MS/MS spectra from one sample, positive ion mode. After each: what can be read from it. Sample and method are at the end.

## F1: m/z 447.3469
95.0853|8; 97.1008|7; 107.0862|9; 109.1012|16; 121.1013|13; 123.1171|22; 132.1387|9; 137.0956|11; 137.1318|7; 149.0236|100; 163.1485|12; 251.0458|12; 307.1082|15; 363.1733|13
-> Low-mass fragments fit 163.1485 C12H19+, 137.1318 C10H17+, 132.1387 C7H18NO+, 123.1171 C9H15+, 121.1013 C9H13+, 109.1012 C8H13+, 107.0862 C8H11+, 97.1008 C7H13+, 95.0853 C7H11+. RT 2391 s.

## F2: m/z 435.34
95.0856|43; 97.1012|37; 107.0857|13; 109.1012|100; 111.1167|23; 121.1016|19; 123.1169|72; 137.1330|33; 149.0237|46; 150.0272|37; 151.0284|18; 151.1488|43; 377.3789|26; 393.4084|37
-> Low-mass fragments fit 151.1488 C11H19+, 137.1330 C10H17+, 123.1169 C9H15+, 121.1016 C9H13+, 111.1167 C8H15+, 109.1012 C8H13+, 107.0857 C8H11+, 97.1012 C7H13+, 95.0856 C7H11+. RT 2369 s.

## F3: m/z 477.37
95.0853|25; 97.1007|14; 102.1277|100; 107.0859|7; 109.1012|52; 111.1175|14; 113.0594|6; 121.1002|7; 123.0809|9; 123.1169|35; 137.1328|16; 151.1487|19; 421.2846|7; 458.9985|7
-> Low-mass fragments fit 151.1487 C11H19+, 137.1328 C10H17+, 123.1169 C9H15+, 123.0809 C8H11O+, 111.1175 C8H15+, 109.1012 C8H13+, 107.0859 C8H11+, 102.1277 C6H16N+, 97.1007 C7H13+, 95.0853 C7H11+. RT 2408 s.

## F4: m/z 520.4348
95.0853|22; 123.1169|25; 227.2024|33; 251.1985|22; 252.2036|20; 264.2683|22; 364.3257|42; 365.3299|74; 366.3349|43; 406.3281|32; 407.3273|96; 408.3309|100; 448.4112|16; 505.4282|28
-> Low-mass fragments fit 123.1169 C9H15+, 95.0853 C7H11+. RT 2453 s.

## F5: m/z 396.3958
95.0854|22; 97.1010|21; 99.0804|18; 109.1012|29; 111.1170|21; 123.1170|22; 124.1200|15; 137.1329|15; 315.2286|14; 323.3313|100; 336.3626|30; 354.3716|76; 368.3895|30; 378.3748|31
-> Low-mass fragments fit 137.1329 C10H17+, 123.1170 C9H15+, 111.1170 C8H15+, 109.1012 C8H13+, 97.1010 C7H13+, 95.0854 C7H11+. RT 2190 s.

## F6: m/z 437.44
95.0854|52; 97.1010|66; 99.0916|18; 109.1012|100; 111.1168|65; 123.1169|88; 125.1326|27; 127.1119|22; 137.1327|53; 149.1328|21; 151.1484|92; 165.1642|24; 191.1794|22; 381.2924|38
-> Low-mass fragments fit 165.1642 C12H21+, 151.1484 C11H19+, 149.1328 C11H17+, 137.1327 C10H17+, 125.1326 C9H17+, 123.1169 C9H15+, 111.1168 C8H15+, 109.1012 C8H13+, 99.0916 C5H11N2+, 97.1010 C7H13+, 95.0854 C7H11+. RT 2477 s.

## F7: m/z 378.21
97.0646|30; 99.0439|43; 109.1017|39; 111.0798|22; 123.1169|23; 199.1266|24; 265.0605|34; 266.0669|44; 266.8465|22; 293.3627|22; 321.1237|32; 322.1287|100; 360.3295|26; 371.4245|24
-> Low-mass fragments fit 123.1169 C9H15+, 109.1017 C8H13+. RT 2195 s.

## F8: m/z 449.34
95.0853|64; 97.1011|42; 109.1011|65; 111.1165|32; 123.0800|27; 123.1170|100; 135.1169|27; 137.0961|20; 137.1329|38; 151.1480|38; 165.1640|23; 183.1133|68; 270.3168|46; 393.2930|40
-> Low-mass fragments fit 165.1640 C12H21+, 151.1480 C11H19+, 137.1329 C10H17+, 135.1169 C10H15+, 123.1170 C9H15+, 111.1165 C8H15+, 109.1011 C8H13+, 97.1011 C7H13+, 95.0853 C7H11+. RT 2354 s.

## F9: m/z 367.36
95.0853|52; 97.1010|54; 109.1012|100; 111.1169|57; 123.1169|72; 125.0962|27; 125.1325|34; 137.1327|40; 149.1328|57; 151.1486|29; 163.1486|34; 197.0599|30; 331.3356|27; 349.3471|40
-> Low-mass fragments fit 163.1486 C12H19+, 151.1486 C11H19+, 149.1328 C11H17+, 137.1327 C10H17+, 125.1325 C9H17+, 123.1169 C9H15+, 111.1169 C8H15+, 109.1012 C8H13+, 97.1010 C7H13+, 95.0853 C7H11+. RT 2216 s.

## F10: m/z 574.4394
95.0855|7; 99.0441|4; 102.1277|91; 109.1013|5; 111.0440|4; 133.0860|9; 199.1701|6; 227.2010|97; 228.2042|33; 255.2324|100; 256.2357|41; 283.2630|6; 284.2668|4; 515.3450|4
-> Low-mass fragments fit 109.1013 C8H13+, 102.1277 C6H16N+, 95.0855 C7H11+. RT 2176 s.

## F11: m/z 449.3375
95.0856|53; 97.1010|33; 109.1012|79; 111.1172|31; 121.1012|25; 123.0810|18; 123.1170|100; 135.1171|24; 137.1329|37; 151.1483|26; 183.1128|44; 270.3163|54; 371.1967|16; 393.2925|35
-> Low-mass fragments fit 151.1483 C11H19+, 137.1329 C10H17+, 135.1171 C10H15+, 123.1170 C9H15+, 123.0810 C8H11O+, 121.1012 C9H13+, 111.1172 C8H15+, 109.1012 C8H13+, 97.1010 C7H13+, 95.0856 C7H11+. RT 2293 s.

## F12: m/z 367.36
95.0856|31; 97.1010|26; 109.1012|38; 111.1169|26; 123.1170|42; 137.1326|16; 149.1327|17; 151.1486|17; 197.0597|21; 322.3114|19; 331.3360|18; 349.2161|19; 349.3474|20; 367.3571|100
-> Low-mass fragments fit 151.1486 C11H19+, 149.1327 C11H17+, 137.1326 C10H17+, 123.1170 C9H15+, 111.1169 C8H15+, 109.1012 C8H13+, 97.1010 C7H13+, 95.0856 C7H11+. RT 2285 s.

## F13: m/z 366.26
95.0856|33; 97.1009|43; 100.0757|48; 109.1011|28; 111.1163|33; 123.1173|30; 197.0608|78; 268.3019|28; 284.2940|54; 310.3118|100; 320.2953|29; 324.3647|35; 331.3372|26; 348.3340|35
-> Low-mass fragments fit 123.1173 C9H15+, 111.1163 C8H15+, 109.1011 C8H13+, 97.1009 C7H13+, 95.0856 C7H11+. RT 2399 s.

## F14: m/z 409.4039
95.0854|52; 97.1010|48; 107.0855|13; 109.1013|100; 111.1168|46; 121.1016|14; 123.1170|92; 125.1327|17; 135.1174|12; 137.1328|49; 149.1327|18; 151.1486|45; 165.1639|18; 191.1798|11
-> Low-mass fragments fit 165.1639 C12H21+, 151.1486 C11H19+, 149.1327 C11H17+, 137.1328 C10H17+, 135.1174 C10H15+, 125.1327 C9H17+, 123.1170 C9H15+, 121.1016 C9H13+, 111.1168 C8H15+, 109.1013 C8H13+, 107.0855 C8H11+, 97.1010 C7H13+, 95.0854 C7H11+. RT 2151 s.

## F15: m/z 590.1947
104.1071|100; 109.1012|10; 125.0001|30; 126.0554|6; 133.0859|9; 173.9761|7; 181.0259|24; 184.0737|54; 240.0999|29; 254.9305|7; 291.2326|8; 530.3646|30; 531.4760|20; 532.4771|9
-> Low-mass fragments fit 126.0554 C6H8NO2+, 109.1012 C8H13+, 104.1071 C5H14NO+. Possible markers: 104.1071 (choline). RT 2400 s.

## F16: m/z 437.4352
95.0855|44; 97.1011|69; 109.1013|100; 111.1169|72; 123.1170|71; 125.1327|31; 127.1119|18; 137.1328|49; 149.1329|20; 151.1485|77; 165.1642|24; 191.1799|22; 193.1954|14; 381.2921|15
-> Low-mass fragments fit 165.1642 C12H21+, 151.1485 C11H19+, 149.1329 C11H17+, 137.1328 C10H17+, 125.1327 C9H17+, 123.1170 C9H15+, 111.1169 C8H15+, 109.1013 C8H13+, 97.1011 C7H13+, 95.0855 C7H11+. RT 2414 s.

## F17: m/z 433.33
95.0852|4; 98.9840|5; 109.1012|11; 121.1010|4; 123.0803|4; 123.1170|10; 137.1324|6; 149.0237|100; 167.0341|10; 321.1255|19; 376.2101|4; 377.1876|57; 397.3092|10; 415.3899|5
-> Low-mass fragments fit 137.1324 C10H17+, 123.1170 C9H15+, 109.1012 C8H13+. RT 2288 s.

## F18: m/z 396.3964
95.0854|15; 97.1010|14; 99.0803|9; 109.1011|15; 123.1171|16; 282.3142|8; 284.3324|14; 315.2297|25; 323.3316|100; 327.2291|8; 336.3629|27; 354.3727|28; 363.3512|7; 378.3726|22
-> Low-mass fragments fit 123.1171 C9H15+, 109.1011 C8H13+, 97.1010 C7H13+, 95.0854 C7H11+. RT 2253 s.

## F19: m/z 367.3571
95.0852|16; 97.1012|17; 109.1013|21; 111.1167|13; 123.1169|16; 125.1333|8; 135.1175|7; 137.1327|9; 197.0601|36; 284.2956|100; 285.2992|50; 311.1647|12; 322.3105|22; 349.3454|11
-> Low-mass fragments fit 137.1327 C10H17+, 135.1175 C10H15+, 125.1333 C9H17+, 123.1169 C9H15+, 111.1167 C8H15+, 109.1013 C8H13+, 97.1012 C7H13+, 95.0852 C7H11+. RT 2458 s.

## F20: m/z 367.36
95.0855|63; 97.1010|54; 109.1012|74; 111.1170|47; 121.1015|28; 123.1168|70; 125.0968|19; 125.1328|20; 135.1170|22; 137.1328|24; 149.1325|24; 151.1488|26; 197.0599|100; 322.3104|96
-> Low-mass fragments fit 151.1488 C11H19+, 149.1325 C11H17+, 137.1328 C10H17+, 135.1170 C10H15+, 125.1328 C9H17+, 125.0968 C8H13O+, 123.1168 C9H15+, 121.1015 C9H13+, 111.1170 C8H15+, 109.1012 C8H13+, 97.1010 C7H13+, 95.0855 C7H11+. RT 2347 s.

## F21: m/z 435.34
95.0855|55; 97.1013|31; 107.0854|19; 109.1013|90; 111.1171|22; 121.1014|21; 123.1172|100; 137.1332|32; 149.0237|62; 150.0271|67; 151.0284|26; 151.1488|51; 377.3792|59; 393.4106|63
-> Low-mass fragments fit 151.1488 C11H19+, 137.1332 C10H17+, 123.1172 C9H15+, 121.1014 C9H13+, 111.1171 C8H15+, 109.1013 C8H13+, 107.0854 C8H11+, 97.1013 C7H13+, 95.0855 C7H11+. RT 2430 s.

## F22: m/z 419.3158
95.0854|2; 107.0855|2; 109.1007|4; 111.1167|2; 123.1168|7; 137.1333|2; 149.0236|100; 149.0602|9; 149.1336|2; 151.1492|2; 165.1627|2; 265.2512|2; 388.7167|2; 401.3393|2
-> Low-mass fragments fit 123.1168 C9H15+. RT 2466 s.

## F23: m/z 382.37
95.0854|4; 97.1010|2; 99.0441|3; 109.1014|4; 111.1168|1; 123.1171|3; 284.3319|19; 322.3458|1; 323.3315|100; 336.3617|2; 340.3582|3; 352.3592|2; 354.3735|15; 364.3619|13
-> No annotation. RT 2269 s.

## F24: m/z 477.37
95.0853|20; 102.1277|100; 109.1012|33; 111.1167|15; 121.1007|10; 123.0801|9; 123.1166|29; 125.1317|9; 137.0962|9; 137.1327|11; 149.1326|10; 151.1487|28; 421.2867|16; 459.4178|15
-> Low-mass fragments fit 151.1487 C11H19+, 149.1326 C11H17+, 137.1327 C10H17+, 123.1166 C9H15+, 121.1007 C9H13+, 111.1167 C8H15+, 109.1012 C8H13+, 102.1277 C6H16N+, 95.0853 C7H11+. RT 2322 s.

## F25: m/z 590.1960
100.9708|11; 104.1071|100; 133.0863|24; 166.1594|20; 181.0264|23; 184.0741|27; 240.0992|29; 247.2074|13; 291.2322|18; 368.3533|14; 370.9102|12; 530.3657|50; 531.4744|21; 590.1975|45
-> Low-mass fragments fit 166.1594 C11H20N+, 133.0863 C6H13O3+, 104.1071 C5H14NO+. Possible markers: 133.0863 (polyethylene glycol unit), 104.1071 (choline). RT 2341 s.

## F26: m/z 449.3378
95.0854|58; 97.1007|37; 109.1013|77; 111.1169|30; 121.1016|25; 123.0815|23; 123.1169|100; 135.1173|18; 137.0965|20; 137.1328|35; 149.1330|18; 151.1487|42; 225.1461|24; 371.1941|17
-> Low-mass fragments fit 151.1487 C11H19+, 149.1330 C11H17+, 137.1328 C10H17+, 137.0965 C9H13O+, 135.1173 C10H15+, 123.1169 C9H15+, 123.0815 C8H11O+, 121.1016 C9H13+, 111.1169 C8H15+, 109.1013 C8H13+, 97.1007 C7H13+, 95.0854 C7H11+. RT 2227 s.

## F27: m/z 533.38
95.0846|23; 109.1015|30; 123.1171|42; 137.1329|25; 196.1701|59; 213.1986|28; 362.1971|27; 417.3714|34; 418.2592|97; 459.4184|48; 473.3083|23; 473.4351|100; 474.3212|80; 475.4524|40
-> Low-mass fragments fit 137.1329 C10H17+, 123.1171 C9H15+, 109.1015 C8H13+. RT 2258 s.

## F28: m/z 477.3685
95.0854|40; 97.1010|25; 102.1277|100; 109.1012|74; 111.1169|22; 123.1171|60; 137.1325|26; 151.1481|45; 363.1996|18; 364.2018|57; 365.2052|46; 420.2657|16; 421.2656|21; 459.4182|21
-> Low-mass fragments fit 151.1481 C11H19+, 137.1325 C10H17+, 123.1171 C9H15+, 111.1169 C8H15+, 109.1012 C8H13+, 102.1277 C6H16N+, 97.1010 C7H13+, 95.0854 C7H11+. RT 2254 s.

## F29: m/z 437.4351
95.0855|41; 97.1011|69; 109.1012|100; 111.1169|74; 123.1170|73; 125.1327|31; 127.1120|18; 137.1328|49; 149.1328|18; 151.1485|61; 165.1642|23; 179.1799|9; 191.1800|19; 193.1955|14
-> Low-mass fragments fit 165.1642 C12H21+, 151.1485 C11H19+, 149.1328 C11H17+, 137.1328 C10H17+, 127.1120 C8H15O+, 125.1327 C9H17+, 123.1170 C9H15+, 111.1169 C8H15+, 109.1012 C8H13+, 97.1011 C7H13+, 95.0855 C7H11+. RT 2224 s.

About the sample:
Species: Homo sapiens
Acquired on: LTQ Orbitrap Velos
Sample metadata: time: 36 h; treatment: mock infection; extract: MPLEx chloroform phase (lipids); method: lipidomics, positive mode, HSS T3 column, LTQ Orbitrap Velos; material: primary human microvascular endothelial cells
Study: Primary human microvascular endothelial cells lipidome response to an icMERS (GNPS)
Tags: omics, lipidomics, MERS-CoV
